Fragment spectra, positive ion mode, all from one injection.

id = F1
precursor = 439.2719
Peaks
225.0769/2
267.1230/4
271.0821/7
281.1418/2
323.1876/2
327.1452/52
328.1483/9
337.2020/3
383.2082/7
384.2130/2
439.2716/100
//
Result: Ion C22H40NaO7+, likely [M+Na]+ of C22H40O7; structure open. tR 500 s.

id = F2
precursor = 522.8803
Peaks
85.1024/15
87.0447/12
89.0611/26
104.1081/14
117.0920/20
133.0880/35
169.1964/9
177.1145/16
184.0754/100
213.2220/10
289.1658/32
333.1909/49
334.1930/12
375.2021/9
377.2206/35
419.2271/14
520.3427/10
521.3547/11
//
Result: Low-mass fragments fit 169.1964 C12H25+, 104.1081 C5H14NO+, 89.0611 C4H9O2+, 87.0447 C4H7O2+, 85.1024 C6H13+. tR 502 s.

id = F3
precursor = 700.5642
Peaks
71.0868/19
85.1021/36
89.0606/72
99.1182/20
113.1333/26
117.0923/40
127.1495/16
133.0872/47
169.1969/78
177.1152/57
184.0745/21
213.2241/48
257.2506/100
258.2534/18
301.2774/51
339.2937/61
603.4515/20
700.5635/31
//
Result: Ion formula C36H78NO11+; adduct and structure open. Class: Organooxygen compounds. Confidence 0.99. tR 506 s.
Peaks: m/z 71.0868 C5H11+ | m/z 85.1021 C6H13+ | m/z 89.0606 C4H9O2+ | m/z 99.1182 C7H15+ | m/z 113.1333 C8H17+ | m/z 117.0923 C6H13O2+ | m/z 127.1495 C9H19+ | m/z 133.0872 C6H13O3+ | m/z 184.0745 C12H10NO+ | m/z 700.5635 precursor

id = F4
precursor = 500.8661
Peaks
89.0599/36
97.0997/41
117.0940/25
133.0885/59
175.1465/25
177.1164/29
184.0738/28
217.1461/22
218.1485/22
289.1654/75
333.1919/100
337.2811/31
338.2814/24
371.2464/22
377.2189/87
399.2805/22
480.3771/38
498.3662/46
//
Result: Low-mass fragments fit 89.0599 C4H9O2+. tR 507 s.

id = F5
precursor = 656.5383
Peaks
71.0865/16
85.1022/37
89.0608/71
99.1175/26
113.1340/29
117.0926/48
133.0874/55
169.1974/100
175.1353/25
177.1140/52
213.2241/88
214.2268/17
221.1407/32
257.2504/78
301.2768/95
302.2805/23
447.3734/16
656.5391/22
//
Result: Ion formula C34H74NO10+; adduct and structure open. Class: Organooxygen compounds. Confidence 0.98. tR 508 s.
Peaks: m/z 71.0865 C5H11+ | m/z 85.1022 C6H13+ | m/z 99.1175 C7H15+ | m/z 113.1340 C8H17+ | m/z 117.0926 C6H13O2+ | m/z 656.5391 precursor

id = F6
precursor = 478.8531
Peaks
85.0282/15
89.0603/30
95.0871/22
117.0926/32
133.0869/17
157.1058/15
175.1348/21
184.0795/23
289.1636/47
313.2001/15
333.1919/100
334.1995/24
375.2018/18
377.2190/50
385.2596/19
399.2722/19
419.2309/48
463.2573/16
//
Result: Low-mass fragments fit 117.0926 C6H13O2+, 95.0871 C7H11+, 89.0603 C4H9O2+. tR 509 s.

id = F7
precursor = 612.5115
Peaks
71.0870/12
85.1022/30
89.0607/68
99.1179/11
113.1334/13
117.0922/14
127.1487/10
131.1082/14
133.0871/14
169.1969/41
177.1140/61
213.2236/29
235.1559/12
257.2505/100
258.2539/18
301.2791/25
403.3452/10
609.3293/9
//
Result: Ion formula C32H70NO9+; adduct and structure open. Class: Organooxygen compounds. Confidence 0.95. tR 512 s.
Peaks: m/z 71.0870 C5H11+ | m/z 85.1022 C6H13+ | m/z 99.1179 C7H15+ | m/z 113.1334 C8H17+ | m/z 117.0922 C6H13O2+ | m/z 127.1487 C9H19+ | m/z 131.1082 C7H15O2+ | m/z 235.1559 C11H23O5+

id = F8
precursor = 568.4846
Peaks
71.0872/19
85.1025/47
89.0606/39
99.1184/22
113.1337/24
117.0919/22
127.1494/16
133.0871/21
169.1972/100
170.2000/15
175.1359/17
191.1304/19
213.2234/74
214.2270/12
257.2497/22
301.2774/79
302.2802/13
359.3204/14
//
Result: Ion formula C30H66NO8+; adduct and structure open. Class: Organooxygen compounds. Confidence 0.99. tR 516 s.
Peaks: m/z 85.1025 C6H13+ | m/z 99.1184 C7H15+ | m/z 113.1337 C8H17+ | m/z 117.0919 C6H13O2+ | m/z 127.1494 C9H19+ | m/z 213.2234 C14H29O+ | m/z 257.2497 C16H33O2+

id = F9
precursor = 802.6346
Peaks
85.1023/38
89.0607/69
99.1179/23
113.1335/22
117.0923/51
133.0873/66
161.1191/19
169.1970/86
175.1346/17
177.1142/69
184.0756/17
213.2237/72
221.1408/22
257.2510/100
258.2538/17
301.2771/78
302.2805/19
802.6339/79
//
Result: Low-mass fragments fit 117.0923 C6H13O2+, 113.1335 C8H17+, 99.1179 C7H15+, 89.0607 C4H9O2+, 85.1023 C6H13+. tR 517 s.

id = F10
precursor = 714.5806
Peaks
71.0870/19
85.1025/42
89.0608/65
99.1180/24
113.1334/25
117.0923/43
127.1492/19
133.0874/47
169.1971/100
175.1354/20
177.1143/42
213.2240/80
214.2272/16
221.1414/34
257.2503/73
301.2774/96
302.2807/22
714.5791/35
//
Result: Low-mass fragments fit 127.1492 C9H19+, 117.0923 C6H13O2+, 113.1334 C8H17+, 99.1180 C7H15+, 89.0608 C4H9O2+, 85.1025 C6H13+, 71.0870 C5H11+. tR 523 s.

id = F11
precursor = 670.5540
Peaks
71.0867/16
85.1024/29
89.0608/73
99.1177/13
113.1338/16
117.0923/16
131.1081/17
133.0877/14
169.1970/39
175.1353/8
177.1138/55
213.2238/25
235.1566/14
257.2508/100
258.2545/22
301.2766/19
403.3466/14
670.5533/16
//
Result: Ion formula C35H76NO10+; adduct and structure open. Class: Organooxygen compounds. Confidence 0.95. tR 526 s.
Peaks: m/z 71.0867 C5H11+ | m/z 85.1024 C6H13+ | m/z 99.1177 C7H15+ | m/z 113.1338 C8H17+ | m/z 117.0923 C6H13O2+ | m/z 131.1081 C7H15O2+ | m/z 670.5533 precursor

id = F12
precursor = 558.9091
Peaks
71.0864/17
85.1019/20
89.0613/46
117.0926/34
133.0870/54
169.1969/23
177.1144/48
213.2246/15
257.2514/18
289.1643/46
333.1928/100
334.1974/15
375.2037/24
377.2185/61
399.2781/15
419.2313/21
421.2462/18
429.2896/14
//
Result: Low-mass fragments fit 117.0926 C6H13O2+, 89.0613 C4H9O2+, 85.1019 C6H13+, 71.0864 C5H11+. tR 529 s.

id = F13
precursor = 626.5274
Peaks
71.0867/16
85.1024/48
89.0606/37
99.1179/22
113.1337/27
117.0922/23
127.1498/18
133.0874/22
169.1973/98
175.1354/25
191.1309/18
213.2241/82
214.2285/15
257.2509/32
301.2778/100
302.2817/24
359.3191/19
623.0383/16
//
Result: Low-mass fragments fit 117.0922 C6H13O2+, 113.1337 C8H17+, 99.1179 C7H15+, 89.0606 C4H9O2+, 85.1024 C6H13+, 71.0867 C5H11+. tR 531 s.

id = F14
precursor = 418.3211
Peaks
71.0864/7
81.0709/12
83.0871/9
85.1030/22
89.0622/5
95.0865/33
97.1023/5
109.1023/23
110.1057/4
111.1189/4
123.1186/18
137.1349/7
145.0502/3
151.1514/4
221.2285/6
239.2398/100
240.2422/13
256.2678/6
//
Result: Low-mass fragments fit 109.1023 C8H13+, 97.1023 C7H13+, 95.0865 C7H11+, 83.0871 C6H11+, 81.0709 C6H9+, 71.0864 C5H11+. tR 534 s.

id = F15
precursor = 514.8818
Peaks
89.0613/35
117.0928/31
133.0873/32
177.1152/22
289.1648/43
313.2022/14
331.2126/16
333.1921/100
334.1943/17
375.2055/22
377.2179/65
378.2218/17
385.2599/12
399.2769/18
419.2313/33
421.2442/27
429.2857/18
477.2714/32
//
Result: Low-mass fragments fit 89.0613 C4H9O2+. tR 535 s.

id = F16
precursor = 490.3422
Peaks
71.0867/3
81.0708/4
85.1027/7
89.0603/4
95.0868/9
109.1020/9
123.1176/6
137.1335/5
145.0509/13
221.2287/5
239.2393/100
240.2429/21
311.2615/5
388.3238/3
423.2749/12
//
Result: Low-mass fragments fit 137.1335 C10H17+, 123.1176 C9H15+, 109.1020 C8H13+, 95.0868 C7H11+, 85.1027 C6H13+. tR 539 s.

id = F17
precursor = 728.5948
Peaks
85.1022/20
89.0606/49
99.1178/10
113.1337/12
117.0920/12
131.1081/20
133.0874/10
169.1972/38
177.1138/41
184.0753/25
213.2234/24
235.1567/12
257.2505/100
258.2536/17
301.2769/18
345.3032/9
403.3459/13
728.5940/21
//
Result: Ion formula C38H82NO11+; adduct and structure open. Class: Organooxygen compounds. Confidence 0.94. tR 539 s.
Peaks: m/z 85.1022 C6H13+ | m/z 99.1178 C7H15+ | m/z 113.1337 C8H17+ | m/z 117.0920 C6H13O2+ | m/z 131.1081 C7H15O2+ | m/z 184.0753 C12H10NO+ | m/z 213.2234 C14H29O+ | m/z 728.5940 precursor

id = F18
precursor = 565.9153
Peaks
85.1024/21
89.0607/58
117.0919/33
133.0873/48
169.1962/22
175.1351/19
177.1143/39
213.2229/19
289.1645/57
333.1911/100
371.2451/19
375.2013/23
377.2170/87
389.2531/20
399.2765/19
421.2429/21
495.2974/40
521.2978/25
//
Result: Low-mass fragments fit 169.1962 C12H25+, 89.0607 C4H9O2+, 85.1024 C6H13+. tR 543 s.

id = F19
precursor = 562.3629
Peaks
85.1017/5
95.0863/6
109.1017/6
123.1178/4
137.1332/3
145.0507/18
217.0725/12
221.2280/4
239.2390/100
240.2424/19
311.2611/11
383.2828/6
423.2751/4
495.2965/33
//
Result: Low-mass fragments fit 109.1017 C8H13+, 95.0863 C7H11+. tR 547 s.

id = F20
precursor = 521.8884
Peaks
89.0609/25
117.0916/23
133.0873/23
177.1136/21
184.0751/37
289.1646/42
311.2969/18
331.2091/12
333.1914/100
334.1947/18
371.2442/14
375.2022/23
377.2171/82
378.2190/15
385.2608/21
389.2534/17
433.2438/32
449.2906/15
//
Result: Low-mass fragments fit 89.0609 C4H9O2+. tR 548 s.

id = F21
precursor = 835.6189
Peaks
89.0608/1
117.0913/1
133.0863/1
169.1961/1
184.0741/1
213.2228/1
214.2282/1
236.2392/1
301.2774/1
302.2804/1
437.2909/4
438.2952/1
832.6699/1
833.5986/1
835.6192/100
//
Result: Low-mass fragments fit 169.1961 C12H25+, 89.0608 C4H9O2+. tR 549 s.

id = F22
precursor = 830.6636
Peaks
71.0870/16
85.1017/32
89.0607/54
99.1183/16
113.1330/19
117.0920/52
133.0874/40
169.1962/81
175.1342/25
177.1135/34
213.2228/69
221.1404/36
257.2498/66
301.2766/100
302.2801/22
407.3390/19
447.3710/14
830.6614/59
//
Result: Low-mass fragments fit 169.1962 C12H25+, 113.1330 C8H17+, 99.1183 C7H15+, 89.0607 C4H9O2+, 85.1017 C6H13+, 71.0870 C5H11+. tR 549 s.

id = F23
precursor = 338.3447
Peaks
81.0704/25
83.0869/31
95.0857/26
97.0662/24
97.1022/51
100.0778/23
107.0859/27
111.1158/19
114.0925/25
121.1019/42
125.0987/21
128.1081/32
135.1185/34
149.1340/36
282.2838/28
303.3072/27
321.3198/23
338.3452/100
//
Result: Precursor loses NH3 to 321.3198, H2O + NH3 to 303.3072, C4H8 to 282.2838. Candidate ion formulas, none certain: C22H44NO+, score 0.81. The first would be C22H43NO as [M+H]+. Under C22H44NO+: assigned ions: 303.3072 C22H39+, 149.1340 C11H17+, 128.1081 C7H14NO+, 121.1019 C9H13+, 114.0925 C6H12NO+, 111.1158 C8H15+, 107.0859 C8H11+, 97.1022 C7H13+, 97.0662 C6H9O+, 95.0857 C7H11+, 83.0869 C6H11+, 81.0704 C6H9+. tR 558 s.

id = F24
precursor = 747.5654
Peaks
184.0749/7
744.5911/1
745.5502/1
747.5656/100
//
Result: Tentative composition C40H80N2O8P+. Class: Glycerophospholipids. Confidence 0.82. tR 558 s.

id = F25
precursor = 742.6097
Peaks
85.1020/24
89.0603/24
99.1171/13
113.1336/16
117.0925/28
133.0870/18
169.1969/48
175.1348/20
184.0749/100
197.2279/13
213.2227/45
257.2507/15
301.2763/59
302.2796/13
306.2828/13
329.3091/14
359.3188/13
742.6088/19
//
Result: Low-mass fragments fit 169.1969 C12H25+, 117.0925 C6H13O2+, 113.1336 C8H17+, 99.1171 C7H15+, 89.0603 C4H9O2+, 85.1020 C6H13+. tR 558 s.

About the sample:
Source given for the study: food metagenome
Instrument: maXis
Preparation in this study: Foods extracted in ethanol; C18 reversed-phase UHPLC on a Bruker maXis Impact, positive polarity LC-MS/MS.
Material: food
Dose: 1x dilution
Method: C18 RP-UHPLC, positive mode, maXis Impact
Extract: ethanol
Title: FOOD Project - Plate 1
Keywords: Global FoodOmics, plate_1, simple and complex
